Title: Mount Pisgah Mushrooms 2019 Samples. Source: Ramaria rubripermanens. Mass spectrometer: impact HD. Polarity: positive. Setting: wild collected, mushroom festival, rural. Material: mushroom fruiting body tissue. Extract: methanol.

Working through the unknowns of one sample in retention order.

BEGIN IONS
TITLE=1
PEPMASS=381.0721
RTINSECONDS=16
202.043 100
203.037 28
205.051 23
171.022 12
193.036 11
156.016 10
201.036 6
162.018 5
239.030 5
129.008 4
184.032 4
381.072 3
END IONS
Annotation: Likely inorganic or metal-containing ion. A better scan would help confirm this.

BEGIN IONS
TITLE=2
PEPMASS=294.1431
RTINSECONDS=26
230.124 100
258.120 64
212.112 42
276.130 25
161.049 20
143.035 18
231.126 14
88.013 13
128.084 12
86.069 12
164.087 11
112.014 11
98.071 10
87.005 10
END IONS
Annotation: Small ions: 98.071 C4H8N3+.

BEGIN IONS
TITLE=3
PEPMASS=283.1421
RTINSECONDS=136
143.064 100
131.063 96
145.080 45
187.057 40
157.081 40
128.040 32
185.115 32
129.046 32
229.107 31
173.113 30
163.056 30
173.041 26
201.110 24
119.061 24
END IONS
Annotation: Tentative composition C12H19N4O4+. This ion alone may not settle the call. Much of the strong signal is not assigned to this ion.

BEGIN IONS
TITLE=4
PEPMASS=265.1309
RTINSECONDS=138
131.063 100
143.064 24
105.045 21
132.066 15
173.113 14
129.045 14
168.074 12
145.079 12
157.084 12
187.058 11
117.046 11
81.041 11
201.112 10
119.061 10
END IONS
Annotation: Tentative composition C12H17N4O3+. A better scan would help confirm this. Much of the strong signal is not assigned to this ion.

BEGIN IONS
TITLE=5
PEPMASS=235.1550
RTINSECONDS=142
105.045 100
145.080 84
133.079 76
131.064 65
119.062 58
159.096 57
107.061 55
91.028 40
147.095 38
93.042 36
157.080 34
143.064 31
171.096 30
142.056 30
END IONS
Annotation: Small ions: 105.045 C6H5N2+, 91.028 C5H3N2+.

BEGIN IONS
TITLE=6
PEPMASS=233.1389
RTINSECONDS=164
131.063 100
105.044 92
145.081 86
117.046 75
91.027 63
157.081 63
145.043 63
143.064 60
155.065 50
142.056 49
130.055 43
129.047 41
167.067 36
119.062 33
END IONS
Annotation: Small ions: 105.044 C6H5N2+.

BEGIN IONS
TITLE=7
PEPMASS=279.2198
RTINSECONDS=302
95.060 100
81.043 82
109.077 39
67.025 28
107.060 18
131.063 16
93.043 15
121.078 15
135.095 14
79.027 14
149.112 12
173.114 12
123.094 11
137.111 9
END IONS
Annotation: Small ions: 109.077 C6H9N2+, 107.060 C6H7N2+.

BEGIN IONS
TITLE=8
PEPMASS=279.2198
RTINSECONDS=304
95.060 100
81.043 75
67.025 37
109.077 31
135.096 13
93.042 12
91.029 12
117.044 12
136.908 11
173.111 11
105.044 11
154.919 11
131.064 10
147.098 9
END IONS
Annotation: Small ions: 95.060 C5H7N2+, 91.029 C5H3N2+.

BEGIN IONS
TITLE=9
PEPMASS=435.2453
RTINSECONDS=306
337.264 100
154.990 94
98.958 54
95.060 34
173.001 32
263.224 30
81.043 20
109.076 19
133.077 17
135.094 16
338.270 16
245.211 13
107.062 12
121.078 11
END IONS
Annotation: Small ions: 109.076 C6H9N2+, 95.060 C5H7N2+.

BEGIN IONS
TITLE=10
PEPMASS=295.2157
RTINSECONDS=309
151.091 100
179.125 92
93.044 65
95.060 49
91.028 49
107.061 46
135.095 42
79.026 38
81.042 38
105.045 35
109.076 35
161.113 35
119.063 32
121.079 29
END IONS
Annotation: Small ions: 109.076 C6H9N2+, 105.045 C6H5N2+, 95.060 C5H7N2+.

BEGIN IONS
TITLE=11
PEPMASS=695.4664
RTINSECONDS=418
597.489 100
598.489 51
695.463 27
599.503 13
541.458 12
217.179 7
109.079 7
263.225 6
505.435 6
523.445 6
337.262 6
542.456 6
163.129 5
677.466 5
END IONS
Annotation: Tentative composition C39H68O8P+.
Fragment ions: 217.179 C12H25O3+ | 597.489 C39H65O4+ (loss of H3PO4) | 599.503 C39H67O4+ (loss of HO4P) | 695.463 C39H68O8P+ (precursor)

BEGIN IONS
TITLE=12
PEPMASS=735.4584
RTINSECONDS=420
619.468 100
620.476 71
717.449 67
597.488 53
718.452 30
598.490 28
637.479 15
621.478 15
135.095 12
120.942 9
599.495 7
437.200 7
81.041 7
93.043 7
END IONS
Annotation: Tentative composition C39H69NaO9P+. A better scan would help confirm this.

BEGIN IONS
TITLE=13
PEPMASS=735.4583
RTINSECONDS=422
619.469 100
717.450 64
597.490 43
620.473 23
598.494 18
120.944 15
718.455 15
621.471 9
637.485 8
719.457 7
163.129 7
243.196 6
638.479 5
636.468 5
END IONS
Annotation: Tentative composition C39H69NaO9P+. A better scan would help confirm this.

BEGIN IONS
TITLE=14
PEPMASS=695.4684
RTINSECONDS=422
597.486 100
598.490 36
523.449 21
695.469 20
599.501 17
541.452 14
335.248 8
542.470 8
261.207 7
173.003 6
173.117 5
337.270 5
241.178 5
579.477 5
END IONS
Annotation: Tentative composition C39H68O8P+.
Fragment ions: 173.117 C9H17O3+ | 261.207 C14H29O4+ | 597.486 C39H65O4+ (loss of H3PO4) | 599.501 C39H67O4+ (loss of HO4P) | 695.469 C39H68O8P+ (precursor)

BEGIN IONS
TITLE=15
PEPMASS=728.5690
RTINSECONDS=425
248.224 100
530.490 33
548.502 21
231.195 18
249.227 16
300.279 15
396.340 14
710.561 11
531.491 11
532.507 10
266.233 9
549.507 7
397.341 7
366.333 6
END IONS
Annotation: Tentative composition C41H78NO9+.

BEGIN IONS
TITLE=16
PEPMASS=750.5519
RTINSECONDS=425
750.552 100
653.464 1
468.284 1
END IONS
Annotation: Ion C41H77NNaO9+, likely [M+Na]+ of C41H77NO9; structure open. A better scan would help confirm this.
Fragment ions: 653.464 C37H65O9+ (loss of C4H12NNa) | 750.552 C41H77NNaO9+ (precursor)

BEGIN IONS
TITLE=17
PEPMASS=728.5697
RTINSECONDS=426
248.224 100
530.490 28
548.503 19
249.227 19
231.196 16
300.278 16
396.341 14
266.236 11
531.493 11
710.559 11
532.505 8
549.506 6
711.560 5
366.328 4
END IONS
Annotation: Tentative composition C41H78NO9+.

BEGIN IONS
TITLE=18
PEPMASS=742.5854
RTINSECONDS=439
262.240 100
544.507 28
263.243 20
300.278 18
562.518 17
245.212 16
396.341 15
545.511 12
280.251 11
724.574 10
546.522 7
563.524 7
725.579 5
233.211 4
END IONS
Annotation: Tentative composition C42H80NO9+.

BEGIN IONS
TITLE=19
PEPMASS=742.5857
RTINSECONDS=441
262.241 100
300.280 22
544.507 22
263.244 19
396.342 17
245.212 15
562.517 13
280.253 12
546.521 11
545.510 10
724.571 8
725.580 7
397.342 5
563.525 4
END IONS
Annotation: Tentative composition C42H80NO9+. Much of the strong signal is not assigned to this ion.

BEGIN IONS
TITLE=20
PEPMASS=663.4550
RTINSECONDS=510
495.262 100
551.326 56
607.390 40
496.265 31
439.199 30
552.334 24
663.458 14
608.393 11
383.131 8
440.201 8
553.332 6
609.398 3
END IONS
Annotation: Tentative composition C42H64O4P+. This ion alone may not settle the call.

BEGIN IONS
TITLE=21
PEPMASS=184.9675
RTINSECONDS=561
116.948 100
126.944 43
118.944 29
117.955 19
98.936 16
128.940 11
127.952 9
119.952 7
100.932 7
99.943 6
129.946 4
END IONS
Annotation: Likely inorganic or metal-containing ion.

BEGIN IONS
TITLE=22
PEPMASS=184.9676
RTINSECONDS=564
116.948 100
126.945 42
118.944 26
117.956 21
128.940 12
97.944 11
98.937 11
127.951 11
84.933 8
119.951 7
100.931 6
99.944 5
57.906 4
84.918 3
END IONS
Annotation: Likely inorganic or metal-containing ion.

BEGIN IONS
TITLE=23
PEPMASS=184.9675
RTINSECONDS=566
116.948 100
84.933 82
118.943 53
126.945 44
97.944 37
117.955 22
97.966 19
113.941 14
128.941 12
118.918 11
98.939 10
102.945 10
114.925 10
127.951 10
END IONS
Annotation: Likely inorganic or metal-containing ion.

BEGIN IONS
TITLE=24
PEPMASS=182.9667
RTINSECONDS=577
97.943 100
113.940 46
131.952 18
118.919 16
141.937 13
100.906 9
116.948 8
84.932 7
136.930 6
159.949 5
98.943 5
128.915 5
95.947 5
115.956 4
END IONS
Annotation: Likely inorganic or metal-containing ion.

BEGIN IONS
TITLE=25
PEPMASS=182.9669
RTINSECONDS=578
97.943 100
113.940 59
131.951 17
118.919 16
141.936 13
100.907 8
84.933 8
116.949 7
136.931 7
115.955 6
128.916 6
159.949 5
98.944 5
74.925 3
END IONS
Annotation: Likely inorganic or metal-containing ion.

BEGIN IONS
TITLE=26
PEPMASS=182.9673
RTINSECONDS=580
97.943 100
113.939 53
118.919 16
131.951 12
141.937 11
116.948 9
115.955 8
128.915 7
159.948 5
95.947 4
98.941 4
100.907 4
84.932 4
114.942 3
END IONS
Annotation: Likely inorganic or metal-containing ion.

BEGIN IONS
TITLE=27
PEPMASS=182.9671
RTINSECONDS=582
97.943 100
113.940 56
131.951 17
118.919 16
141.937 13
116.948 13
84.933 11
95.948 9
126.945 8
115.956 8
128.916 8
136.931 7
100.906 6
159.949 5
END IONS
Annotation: Likely inorganic or metal-containing ion.
